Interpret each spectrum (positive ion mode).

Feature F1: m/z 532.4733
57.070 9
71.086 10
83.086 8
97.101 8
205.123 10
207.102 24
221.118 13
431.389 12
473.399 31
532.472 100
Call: Best ion formula, uncertain: C34H62NO3+. It comes off at 6.9 min.
Annotated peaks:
  532.472: C34H62NO3+ (precursor)
  473.399: C31H53O3+
  431.389: C29H51O2+
  221.118: C13H17O3+
  207.102: C12H15O3+
  205.123: C13H17O2+
  97.101: C7H13+
  83.086: C6H11+
  71.086: C5H11+
  57.070: C4H9+

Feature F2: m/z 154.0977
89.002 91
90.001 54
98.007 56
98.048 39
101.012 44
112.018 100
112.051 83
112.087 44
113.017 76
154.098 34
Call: Composition C7H12N3O+; not identified further. Some main peaks are unassigned, so the spectrum may be mixed. It comes off at 6.9 min.

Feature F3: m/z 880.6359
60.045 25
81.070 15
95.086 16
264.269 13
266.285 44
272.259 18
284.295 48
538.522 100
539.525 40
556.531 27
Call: Mass differences fit C12H20O10 to 556.531. Low-mass fragments fit 95.086 C7H11+, 81.070 C6H9+, 60.045 C2H6NO+. It comes off at 6.9 min.

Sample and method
Organism: Mus musculus
Acquired on: Q-Exactive
Material: feces
Genotype: Apoe knockout
Study: ApoEKO IHC mousegut
